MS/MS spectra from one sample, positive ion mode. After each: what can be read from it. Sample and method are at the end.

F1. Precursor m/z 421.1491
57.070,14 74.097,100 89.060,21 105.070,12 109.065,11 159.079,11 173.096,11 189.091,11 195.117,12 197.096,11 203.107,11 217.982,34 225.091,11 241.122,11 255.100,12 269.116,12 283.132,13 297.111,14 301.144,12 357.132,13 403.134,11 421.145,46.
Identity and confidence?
Best ion formula, uncertain: C21H25O9+. A better scan would help confirm this. Observed at 4.4 min.

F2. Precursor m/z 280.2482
57.071,9(C4H9+) 74.097,100(C4H12N+) 111.044,3 124.075,4 149.096,3 173.096,2 174.091,3 178.085,4 188.108,4 189.114,4 190.123,4 192.103,3 194.084,2 202.085,2 206.119,3 216.103,3 220.098,4 234.112,15 262.109,7 262.145,4.
Annotation?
Best ion formula, uncertain: C14H34NO4+. This ion alone may not settle the call. Observed at 4.4 min.

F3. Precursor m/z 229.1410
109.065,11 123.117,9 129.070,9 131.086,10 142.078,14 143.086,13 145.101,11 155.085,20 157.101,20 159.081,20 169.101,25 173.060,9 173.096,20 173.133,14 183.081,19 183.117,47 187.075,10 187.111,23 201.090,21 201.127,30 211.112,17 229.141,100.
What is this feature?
Composition C10H22NaO4+; not identified further. This ion alone may not settle the call. Much of the strong signal is not assigned to this ion. Observed at 4.4 min.

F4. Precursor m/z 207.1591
55.055,16(C4H7+) 57.071,24(C4H9+) 59.050,34(C3H7O+) 85.029,100(C4H5O2+) 89.060,74(C4H9O2+) 91.055,23(C7H7+) 93.070,14(C7H9+) 105.070,31(C8H9+) 107.086,17(C8H11+) 119.086,49(C9H11+ (CH12O4 lost)) 123.117,29(C9H15+ (CH8O4 lost)) 133.065,20 133.102,39 135.081,16 147.081,38 147.117,23 161.060,18 161.096,55 161.133,18 165.091,14 189.091,16 189.128,15.
Best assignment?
Likely Triethylene glycol monobutyl ether, CCCCOCCOCCOCCO or a close isomer (C10H22O4, [M+H]+). Observed at 4.4 min.
Structure candidates for C10H22O4 [M+H]+, most likely first: Triethylene glycol monobutyl ether, CCCCOCCOCCOCCO 0.49 | something else 0.51

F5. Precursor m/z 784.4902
73.065,3 87.045,17(C4H7O2+) 89.060,100(C4H9O2+) 131.070,4 133.086,39(C6H13O3+) 177.112,6(C8H17O4+).
Identity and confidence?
[M+NH4]+ of C34H70O18, probably HO-PEG17-OH, OCCOCCOCCOCCOCCOCCOCCOCCOCCOCCOCCOCCOCCOCCOCCOCCOCCO. Observed at 4.4 min.
Structure candidates for C34H70O18 [M+NH4]+, most likely first: HO-PEG17-OH, OCCOCCOCCOCCOCCOCCOCCOCCOCCOCCOCCOCCOCCOCCOCCOCCOCCO 0.87 | something else 0.13

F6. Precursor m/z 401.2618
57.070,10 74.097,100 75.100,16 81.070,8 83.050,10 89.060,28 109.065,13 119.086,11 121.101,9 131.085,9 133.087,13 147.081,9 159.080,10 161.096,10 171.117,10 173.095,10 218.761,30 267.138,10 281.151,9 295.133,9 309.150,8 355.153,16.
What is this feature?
Small ions: 171.117 C13H15+, 133.087 C6H13O3+, 131.085 C10H11+, 121.101 C9H13+, 119.086 C9H11+, 109.065 C7H9O+, 89.060 C4H9O2+, 83.050 C5H7O+, 81.070 C6H9+, 74.097 C4H12N+, 57.070 C4H9+. Commonly read as 89.060 (polyethylene glycol unit), though other structures fit. Observed at 4.5 min.

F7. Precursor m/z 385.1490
69.034,13(C4H5O+) 74.097,100 75.100,13 83.050,14(C5H7O+) 93.070,12(C7H9+) 95.050,13(C6H7O+) 163.075,12(C10H11O2+) 173.096,20(C12H13O+) 185.095,12 201.091,15(C13H13O2+) 205.085,13 211.112,15(C15H15O+) 213.091,12 215.107,13(C14H15O2+) 220.855,13 220.877,17 229.122,14(C15H17O2+) 243.101,12(C15H15O3+) 257.117,14(C16H17O3+) 303.123,12(C17H19O5+ (CH6O4 lost)) 311.126,13 321.135,13(C17H21O6+ (CH2O2 + H2O lost)).
Annotation?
Best ion formula, uncertain: C18H25O9+. A better scan would help confirm this. Observed at 4.5 min.

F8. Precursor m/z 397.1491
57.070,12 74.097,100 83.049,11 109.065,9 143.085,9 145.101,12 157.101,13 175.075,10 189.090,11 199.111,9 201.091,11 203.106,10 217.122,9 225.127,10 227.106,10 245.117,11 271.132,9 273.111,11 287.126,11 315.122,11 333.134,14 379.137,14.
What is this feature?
Ion C19H25O9+, likely [M+H]+ of C19H24O9; structure open. Observed at 4.5 min.

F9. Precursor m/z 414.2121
57.071,11(C4H9+) 74.097,100 75.100,2 83.050,2 89.060,3 173.096,2 179.167,5 315.158,2 333.132,3 351.144,3 361.127,2 379.138,2 382.238,3.
Best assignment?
Best ion formula, uncertain: C20H32NO8+. A better scan would help confirm this. Observed at 4.5 min.

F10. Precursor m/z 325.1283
74.097,32 83.049,30(C5H7O+) 119.086,33(C9H11+) 123.080,25(C8H11O+) 133.101,26(C10H13+) 149.096,27(C10H13O+) 159.080,29(C11H11O+) 161.096,26(C11H13O+) 171.117,28(C13H15+) 173.096,40(C12H13O+) 177.091,25(C11H13O2+) 187.111,30 191.107,38(C12H15O2+) 201.092,32(C13H13O2+) 215.106,37(C14H15O2+) 219.101,43(C13H15O3+) 225.139,100 233.116,37 261.113,31(C15H17O4+ (CH2O2 + H2O lost)) 279.125,26 307.118,27(C16H19O6+ (H2O lost)) 325.131,35(C16H21O7+ (precursor)).
What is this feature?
Ion C16H21O7+, likely [M+H]+ of C16H20O7; structure open. Observed at 4.6 min.

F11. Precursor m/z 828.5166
73.029,2 73.065,4(C4H9O+) 87.045,21(C4H7O2+) 89.060,100(C4H9O2+) 131.070,3 133.086,43(C6H13O3+) 177.112,5(C8H17O4+).
What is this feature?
[M+NH4]+ of C36H74O19, probably OCCOCCOCCOCCOCCOCCOCCOCCOCCOCCOCCOCCOCCOCCOCCOCCOCCOCCO. Observed at 4.6 min.
Structure candidates for C36H74O19 [M+NH4]+, most likely first: OCCOCCOCCOCCOCCOCCOCCOCCOCCOCCOCCOCCOCCOCCOCCOCCOCCOCCO 0.70 | something else 0.30

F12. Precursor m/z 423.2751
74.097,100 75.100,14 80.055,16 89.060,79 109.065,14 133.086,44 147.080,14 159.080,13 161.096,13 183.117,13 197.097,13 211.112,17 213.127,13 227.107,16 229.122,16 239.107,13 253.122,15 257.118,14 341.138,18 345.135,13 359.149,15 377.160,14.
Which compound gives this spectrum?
Small ions: 161.096 C11H13O+, 147.080 C10H11O+, 133.086 C6H13O3+, 109.065 C7H9O+, 89.060 C4H9O2+, 74.097 C4H12N+. Commonly read as 133.086 (polyethylene glycol unit), 89.060 (polyethylene glycol unit), though other structures fit. Observed at 4.6 min.

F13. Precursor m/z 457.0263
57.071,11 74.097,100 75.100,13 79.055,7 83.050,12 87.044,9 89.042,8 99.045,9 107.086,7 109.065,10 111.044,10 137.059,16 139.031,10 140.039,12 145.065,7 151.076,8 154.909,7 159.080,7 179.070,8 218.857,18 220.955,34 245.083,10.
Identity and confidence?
Small ions: 111.044 C6H7O2+, 109.065 C7H9O+, 107.086 C8H11+, 99.045 C5H7O2+, 87.044 C4H7O2+, 83.050 C5H7O+, 79.055 C6H7+, 74.097 C4H12N+. Observed at 4.6 min.

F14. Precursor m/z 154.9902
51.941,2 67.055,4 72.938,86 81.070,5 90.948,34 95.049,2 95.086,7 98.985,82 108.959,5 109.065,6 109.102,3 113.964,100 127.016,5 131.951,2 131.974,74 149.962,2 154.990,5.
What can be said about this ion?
Likely inorganic or metal-containing ion. Observed at 4.6 min.

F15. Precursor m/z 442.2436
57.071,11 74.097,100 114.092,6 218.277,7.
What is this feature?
Small ions: 114.092 C6H12NO+, 74.097 C4H12N+. Observed at 4.6 min.

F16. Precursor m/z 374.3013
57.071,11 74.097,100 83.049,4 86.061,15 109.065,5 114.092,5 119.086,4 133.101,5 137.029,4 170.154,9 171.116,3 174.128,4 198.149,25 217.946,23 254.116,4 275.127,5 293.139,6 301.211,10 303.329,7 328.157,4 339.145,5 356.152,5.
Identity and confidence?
Small ions: 170.154 C10H20NO+, 86.061 C4H8NO+, 74.097 C4H12N+. Tentative formulas, best first: C19H40N3O4+, score 0.10. Observed at 4.6 min.

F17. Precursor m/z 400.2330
57.071,12(C4H9+) 74.097,100 83.050,2 109.065,3 114.055,2 187.111,2 218.209,10 224.128,5(C12H18NO3+) 229.122,3 249.113,2 273.114,2 273.147,2 283.133,2 291.123,2 291.159,2 301.144,3 319.116,4 319.153,4 337.126,4 337.166,2 347.150,3 365.120,3.
What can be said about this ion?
Best ion formula, uncertain: C20H34NO7+. A better scan would help confirm this. Observed at 4.6 min.

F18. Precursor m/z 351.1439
145.101,61(C11H13+) 157.101,54(C12H13+) 161.096,58(C11H13O+) 171.117,49(C13H15+) 173.096,55(C12H13O+) 175.074,48 185.096,54(C13H13O+) 189.091,53(C12H13O2+) 199.112,73(C14H15O+) 203.106,56 213.127,51(C15H17O+) 217.122,62(C14H17O2+) 227.107,65(C15H15O2+) 241.122,65 243.137,49 245.117,76 259.132,74 269.117,63 287.127,100 305.139,65(C17H21O5+ (CH2O2 lost)) 333.132,66 351.143,83(C18H23O7+ (precursor)).
Which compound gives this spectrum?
Ion C18H23O7+, likely [M+H]+ of C18H22O7; structure open. Observed at 4.6 min.

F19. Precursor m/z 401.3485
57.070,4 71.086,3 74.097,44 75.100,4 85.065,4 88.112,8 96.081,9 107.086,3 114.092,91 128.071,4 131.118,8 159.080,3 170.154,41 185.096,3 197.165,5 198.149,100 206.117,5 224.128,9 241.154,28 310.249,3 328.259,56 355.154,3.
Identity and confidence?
Small ions: 131.118 C6H15N2O+, 114.092 C6H12NO+, 96.081 C6H10N+, 88.112 C5H14N+, 74.097 C4H12N+. Observed at 4.7 min.

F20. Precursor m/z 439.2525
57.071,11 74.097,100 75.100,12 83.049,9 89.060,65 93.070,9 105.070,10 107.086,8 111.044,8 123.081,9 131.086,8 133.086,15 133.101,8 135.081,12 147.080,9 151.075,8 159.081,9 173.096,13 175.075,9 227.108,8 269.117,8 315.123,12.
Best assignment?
Small ions: 173.096 C12H13O+, 147.080 C10H11O+, 135.081 C9H11O+, 133.086 C6H13O3+, 131.086 C10H11+, 123.081 C8H11O+, 111.044 C6H7O2+, 107.086 C8H11+, 105.070 C8H9+, 93.070 C7H9+, 89.060 C4H9O2+, 83.049 C5H7O+, 74.097 C4H12N+. Commonly read as 89.060 (polyethylene glycol unit), though other structures fit. Observed at 4.7 min.

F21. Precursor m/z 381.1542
74.097,100 157.102,31(C12H13+) 171.117,24(C13H15+) 173.097,30(C12H13O+) 183.117,26(C14H15+) 185.096,24(C13H13O+) 187.112,30(C13H15O+) 201.091,24(C13H13O2+) 203.107,24(C13H15O2+) 211.112,25(C15H15O+) 215.109,29 229.123,42(C15H17O2+) 243.101,25 243.137,24 257.118,34(C16H17O3+) 271.133,42(C17H19O3+) 275.127,26 289.144,28(C17H21O4+ (C2H4O4 lost)) 299.128,35 317.138,36 345.133,24 363.143,31.
What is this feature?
Ion C19H25O8+, likely [M+H]+ of C19H24O8; structure open. Observed at 4.7 min.

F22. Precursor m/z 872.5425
87.044,20(C4H7O2+) 89.060,100(C4H9O2+) 107.070,2 117.092,2 131.070,5(C6H11O3+) 133.086,36(C6H13O3+) 177.112,8(C8H17O4+) 270.124,2 449.801,3 473.504,2 838.271,2.
Identity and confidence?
[M+NH4]+ of C38H78O20, probably OCCOCCOCCOCCOCCOCCOCCOCCOCCOCCOCCOCCOCCOCCOCCOCCOCCOCCOCCO. Observed at 4.7 min.
Structure candidates for C38H78O20 [M+NH4]+, most likely first: OCCOCCOCCOCCOCCOCCOCCOCCOCCOCCOCCOCCOCCOCCOCCOCCOCCOCCOCCO 0.73 | something else 0.27

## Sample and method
Source given for the study: environmental samples
Instrument: Q Exactive
Study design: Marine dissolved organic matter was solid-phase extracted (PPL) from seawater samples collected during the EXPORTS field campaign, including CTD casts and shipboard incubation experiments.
Method: LC-MS/MS positive mode, Q Exactive
Setting: shipboard incubation experiment
Material: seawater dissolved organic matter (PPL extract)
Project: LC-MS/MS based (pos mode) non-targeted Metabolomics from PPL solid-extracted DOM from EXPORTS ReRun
